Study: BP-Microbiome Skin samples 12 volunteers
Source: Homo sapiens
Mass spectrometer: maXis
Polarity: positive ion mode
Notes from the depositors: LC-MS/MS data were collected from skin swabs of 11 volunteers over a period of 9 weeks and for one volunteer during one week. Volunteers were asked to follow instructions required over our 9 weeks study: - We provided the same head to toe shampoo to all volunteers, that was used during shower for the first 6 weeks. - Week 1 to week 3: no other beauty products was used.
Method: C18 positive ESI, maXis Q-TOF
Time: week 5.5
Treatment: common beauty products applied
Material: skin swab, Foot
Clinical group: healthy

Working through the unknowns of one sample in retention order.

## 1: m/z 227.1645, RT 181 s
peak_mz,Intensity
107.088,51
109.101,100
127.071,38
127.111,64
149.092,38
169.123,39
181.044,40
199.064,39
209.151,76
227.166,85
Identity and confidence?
Main product ions: 169.123 C10H17O2+, 127.111 C8H15O+, 109.101 C8H13+. Composition C13H23O3+; not identified further.

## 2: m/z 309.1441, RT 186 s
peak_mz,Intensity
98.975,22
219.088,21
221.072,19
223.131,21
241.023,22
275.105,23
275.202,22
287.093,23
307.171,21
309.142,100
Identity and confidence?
Tentative composition C15H21N2O5+. This scan alone may not settle the call.

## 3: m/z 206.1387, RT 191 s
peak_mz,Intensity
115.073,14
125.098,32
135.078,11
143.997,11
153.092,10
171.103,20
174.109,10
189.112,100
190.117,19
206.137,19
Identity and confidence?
Losses from the precursor: NH3 to 189.112. Composition C9H20NO4+; not identified further. This scan alone may not settle the call.

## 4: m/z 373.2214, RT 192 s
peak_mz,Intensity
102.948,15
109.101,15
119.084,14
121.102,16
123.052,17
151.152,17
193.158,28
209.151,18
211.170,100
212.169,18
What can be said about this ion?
Losses from the precursor: C6H10O5 to 211.170, C6H12O6 to 193.158. Ion C19H33O7+, likely [M+H]+ of C19H32O7; structure open. Much of the strong signal is not assigned to this ion.

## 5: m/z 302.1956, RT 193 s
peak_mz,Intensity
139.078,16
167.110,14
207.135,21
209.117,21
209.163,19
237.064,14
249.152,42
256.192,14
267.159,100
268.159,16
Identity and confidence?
Losses from the precursor: H2O + NH3 to 267.159. Fragments: 267.159 C15H23O4+, 209.117 C12H17O3+. Tentative composition C15H28NO5+. Much of the strong signal is not assigned to this ion.

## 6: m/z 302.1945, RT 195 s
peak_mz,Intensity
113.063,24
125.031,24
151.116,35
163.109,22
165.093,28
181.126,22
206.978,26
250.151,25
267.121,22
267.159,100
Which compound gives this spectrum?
Losses from the precursor: H2O + NH3 to 267.159. Tentative composition C15H28NO5+. This scan alone may not settle the call. Much of the strong signal is not assigned to this ion.

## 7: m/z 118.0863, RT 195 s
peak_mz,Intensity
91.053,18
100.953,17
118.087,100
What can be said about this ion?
Tentative composition C5H12NO2+. This scan alone may not settle the call.

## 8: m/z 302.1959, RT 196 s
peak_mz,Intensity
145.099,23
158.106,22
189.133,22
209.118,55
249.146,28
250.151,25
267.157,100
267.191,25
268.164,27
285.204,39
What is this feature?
Losses from the precursor: H2O + NH3 to 267.157. Assigned ions: 267.157 C15H23O4+, 249.146 C15H21O3+, 209.118 C12H17O3+. Tentative composition C15H28NO5+. Much of the strong signal is not assigned to this ion.

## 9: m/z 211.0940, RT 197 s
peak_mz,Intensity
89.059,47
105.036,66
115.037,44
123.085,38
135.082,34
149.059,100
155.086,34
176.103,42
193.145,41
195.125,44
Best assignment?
Composition C9H16NaO4+; not identified further. This ion alone may not settle the call.

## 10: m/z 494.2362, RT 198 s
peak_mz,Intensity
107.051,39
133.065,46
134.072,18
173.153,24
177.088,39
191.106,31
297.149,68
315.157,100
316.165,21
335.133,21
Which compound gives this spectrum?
Fragment formulas: 315.157 C19H23O4+, 297.149 C19H21O3+. Ion C25H36NO9+, likely [M+NH4]+ of C25H32O9; structure open.
Structure candidates for C25H32O9 [M+NH4]+, most likely first: 0.43 O=C(CCc1ccc(O)cc1)CC(CCc1ccc(O)cc1)OC1OC(CO)C(O)C(O)C1O; 0.04 O=C(CCc1ccc(O)cc1)CC(CCc1ccc(O)cc1)OCC1OC(O)C(O)C(O)C1O; 0.53 none of these

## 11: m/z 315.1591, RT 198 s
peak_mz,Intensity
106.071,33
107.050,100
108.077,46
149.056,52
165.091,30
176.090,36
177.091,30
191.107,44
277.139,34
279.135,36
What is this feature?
Main product ions: 191.107 C12H15O2+, 107.050 C7H7O+. Ion C19H23O4+, likely [M+H]+ of C19H22O4; structure open. Much of the strong signal is not assigned to this ion.

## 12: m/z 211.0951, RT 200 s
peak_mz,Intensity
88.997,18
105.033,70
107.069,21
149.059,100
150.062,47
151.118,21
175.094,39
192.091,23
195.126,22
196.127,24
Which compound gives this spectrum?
Composition C11H15O4+; not identified further. This scan alone may not settle the call.

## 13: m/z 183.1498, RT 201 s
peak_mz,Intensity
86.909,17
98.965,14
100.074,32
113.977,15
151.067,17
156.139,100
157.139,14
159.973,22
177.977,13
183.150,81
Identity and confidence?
Losses from the precursor: HCN to 156.139. Composition C10H19N2O+; not identified further. This scan alone may not settle the call.

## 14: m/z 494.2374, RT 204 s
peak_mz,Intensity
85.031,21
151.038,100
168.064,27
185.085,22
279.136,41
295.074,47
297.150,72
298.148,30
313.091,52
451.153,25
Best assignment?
Tentative composition C25H36NO9+. This scan alone may not settle the call.

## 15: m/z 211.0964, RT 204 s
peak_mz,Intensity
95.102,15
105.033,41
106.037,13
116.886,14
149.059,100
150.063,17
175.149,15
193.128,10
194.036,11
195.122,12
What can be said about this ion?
Tentatively 2-(2-Hydroxyethoxy)ethyl benzoate, O=C(OCCOCCO)c1ccccc1 (C11H14O4, [M+H]+). Class: Benzene and substituted derivatives. This scan alone may not settle the call.
Structure candidates for C11H14O4 [M+H]+, most likely first: 0.58 2-(2-Hydroxyethoxy)ethyl benzoate, O=C(OCCOCCO)c1ccccc1; 0.42 none of these

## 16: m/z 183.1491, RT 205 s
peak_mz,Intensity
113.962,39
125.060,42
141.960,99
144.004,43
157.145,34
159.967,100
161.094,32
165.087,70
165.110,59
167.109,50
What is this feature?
Composition C10H19N2O+; not identified further. This scan alone may not settle the call. Much of the strong signal is not assigned to this ion.

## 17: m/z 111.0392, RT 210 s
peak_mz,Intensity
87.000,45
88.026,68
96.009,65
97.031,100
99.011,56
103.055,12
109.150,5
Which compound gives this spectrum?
No confident formula. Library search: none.

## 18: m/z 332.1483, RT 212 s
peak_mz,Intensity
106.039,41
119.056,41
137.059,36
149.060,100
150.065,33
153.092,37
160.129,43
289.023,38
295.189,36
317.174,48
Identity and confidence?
Tentative composition C18H22NO5+. This scan alone may not settle the call. Much of the strong signal is not assigned to this ion.

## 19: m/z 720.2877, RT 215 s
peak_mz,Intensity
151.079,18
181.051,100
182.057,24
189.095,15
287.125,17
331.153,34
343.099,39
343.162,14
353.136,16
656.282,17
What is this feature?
Peaks explained: 331.153 C19H23O5+, 181.051 C9H9O4+. Tentative composition C35H46NO15+.

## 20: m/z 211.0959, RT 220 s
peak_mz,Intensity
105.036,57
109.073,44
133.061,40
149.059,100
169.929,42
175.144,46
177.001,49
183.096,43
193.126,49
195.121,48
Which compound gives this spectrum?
Tentative composition C11H15O4+. This scan alone may not settle the call. Much of the strong signal is not assigned to this ion.

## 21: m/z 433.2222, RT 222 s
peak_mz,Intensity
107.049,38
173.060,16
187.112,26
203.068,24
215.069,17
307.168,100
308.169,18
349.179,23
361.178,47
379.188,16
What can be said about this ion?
Losses from the precursor: 3 H2O to 379.188. Fragment formulas: 361.178 C24H25O3+, 307.168 C21H23O2+, 187.112 C13H15O+, 107.049 C7H7O+. Tentative composition C24H33O7+.
Structure candidates for C24H32O7 [M+H]+, most likely first: 0.13 CCOC(=O)OC1(C(=O)CO)CCC2C3CCC4=CC(=O)C=CC4(C)C3C(O)CC21C; 0.87 none of these

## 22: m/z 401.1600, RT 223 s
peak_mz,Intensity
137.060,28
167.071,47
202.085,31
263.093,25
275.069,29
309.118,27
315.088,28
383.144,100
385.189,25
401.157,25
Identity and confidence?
Tentative composition C22H25O7+. This scan alone may not settle the call.

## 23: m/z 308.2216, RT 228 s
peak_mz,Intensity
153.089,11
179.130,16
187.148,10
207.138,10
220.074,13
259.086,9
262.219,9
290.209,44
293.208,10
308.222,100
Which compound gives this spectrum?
Losses from the precursor: H2O to 290.209. Fragment formulas: 290.209 C18H28NO2+, 207.138 C13H19O2+, 187.148 C14H19+. Ion C18H30NO3+, likely [M+H]+ of C18H29NO3; structure open.

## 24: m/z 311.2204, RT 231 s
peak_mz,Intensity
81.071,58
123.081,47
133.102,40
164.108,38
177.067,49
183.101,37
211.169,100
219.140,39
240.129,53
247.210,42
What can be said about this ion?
Composition C18H31O4+; not identified further. This scan alone may not settle the call. Much of the strong signal is not assigned to this ion.

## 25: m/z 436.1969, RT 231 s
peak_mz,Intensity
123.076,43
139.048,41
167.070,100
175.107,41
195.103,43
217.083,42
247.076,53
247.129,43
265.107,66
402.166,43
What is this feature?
Tentative composition C22H30NO8+. This scan alone may not settle the call.

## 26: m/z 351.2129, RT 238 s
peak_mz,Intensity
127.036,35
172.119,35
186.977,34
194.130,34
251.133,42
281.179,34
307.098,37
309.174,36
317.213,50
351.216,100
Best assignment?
Tentative composition C18H32NaO5+. This ion alone may not settle the call. Much of the strong signal is not assigned to this ion.

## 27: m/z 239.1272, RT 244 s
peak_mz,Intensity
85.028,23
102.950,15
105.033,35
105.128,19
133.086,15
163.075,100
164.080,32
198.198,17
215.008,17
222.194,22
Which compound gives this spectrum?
Ion C13H19O4+, likely [M+H]+ of C13H18O4; structure open. This scan alone may not settle the call.
Structure candidates for C13H18O4 [M+H]+, most likely first: 0.17 1-(2-hydroxypropoxy)propan-2-yl benzoate, CC(O)COCC(C)OC(=O)c1ccccc1; 0.08 1-(1-hydroxypropan-2-yloxy)propan-2-yl benzoate, CC(CO)OCC(C)OC(=O)c1ccccc1; 0.08 2-(2-hydroxypropoxy)propyl benzoate, CC(O)COC(C)COC(=O)c1ccccc1; 0.05 3-(3-hydroxypropoxy)propyl benzoate, O=C(OCCCOCCCO)c1ccccc1; 0.04 2-(1-hydroxypropan-2-yloxy)propyl benzoate, CC(CO)OC(C)COC(=O)c1ccccc1; 0.58 none of these

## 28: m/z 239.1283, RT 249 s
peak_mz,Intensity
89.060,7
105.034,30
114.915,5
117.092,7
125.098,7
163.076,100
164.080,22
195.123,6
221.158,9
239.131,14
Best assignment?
Ion C13H19O4+, likely [M+H]+ of C13H18O4; structure open. Class: Benzene and substituted derivatives. This scan alone may not settle the call.
Structure candidates for C13H18O4 [M+H]+, most likely first: 0.17 1-(2-hydroxypropoxy)propan-2-yl benzoate, CC(O)COCC(C)OC(=O)c1ccccc1; 0.08 1-(1-hydroxypropan-2-yloxy)propan-2-yl benzoate, CC(CO)OCC(C)OC(=O)c1ccccc1; 0.08 2-(2-hydroxypropoxy)propyl benzoate, CC(O)COC(C)COC(=O)c1ccccc1; 0.05 3-(3-hydroxypropoxy)propyl benzoate, O=C(OCCCOCCCO)c1ccccc1; 0.04 2-(1-hydroxypropan-2-yloxy)propyl benzoate, CC(CO)OC(C)COC(=O)c1ccccc1; 0.58 none of these

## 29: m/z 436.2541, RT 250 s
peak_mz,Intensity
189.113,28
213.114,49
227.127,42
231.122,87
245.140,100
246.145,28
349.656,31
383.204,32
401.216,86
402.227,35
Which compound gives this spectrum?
Losses from the precursor: H2O + NH3 to 401.216. Composition C20H38NO9+; not identified further. This scan alone may not settle the call.

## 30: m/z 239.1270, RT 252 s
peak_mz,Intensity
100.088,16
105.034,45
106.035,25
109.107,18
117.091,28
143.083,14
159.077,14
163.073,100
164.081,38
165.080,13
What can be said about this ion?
Composition C13H19O4+; not identified further. This scan alone may not settle the call. Much of the strong signal is not assigned to this ion.

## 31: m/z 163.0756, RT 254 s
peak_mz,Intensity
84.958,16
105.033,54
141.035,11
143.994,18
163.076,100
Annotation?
Ion C10H11O2+, likely [M+H]+ of C10H10O2; structure open.
Structure candidates for C10H10O2 [M+H]+, most likely first: 0.18 1-(7-methoxycyclohepta-1,3,4,6-tetraen-1-yl)ethanone, COC1=CC=C=CC=C1C(C)=O; 0.15 Benzoylacetone, CC(=O)CC(=O)c1ccccc1; 0.08 Allyl benzoate, C=CCOC(=O)c1ccccc1; 0.59 none of these

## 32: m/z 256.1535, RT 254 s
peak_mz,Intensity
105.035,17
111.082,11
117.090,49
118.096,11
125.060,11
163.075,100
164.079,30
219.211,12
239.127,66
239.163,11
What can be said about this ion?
Losses from the precursor: NH3 to 239.127. Ion C13H22NO4+, likely [M+NH4]+ of C13H18O4; structure open. This scan alone may not settle the call.

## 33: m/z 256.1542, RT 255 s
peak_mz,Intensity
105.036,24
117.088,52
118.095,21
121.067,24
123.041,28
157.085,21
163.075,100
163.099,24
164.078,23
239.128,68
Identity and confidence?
Losses from the precursor: NH3 to 239.128. Composition C13H22NO4+; not identified further. Class: Benzene and substituted derivatives. This scan alone may not settle the call.

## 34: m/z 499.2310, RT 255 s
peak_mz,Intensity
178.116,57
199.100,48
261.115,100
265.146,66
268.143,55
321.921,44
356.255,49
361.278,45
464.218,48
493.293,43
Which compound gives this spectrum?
Tentative composition C26H36NaO8+. This ion alone may not settle the call. Much of the strong signal is not assigned to this ion.
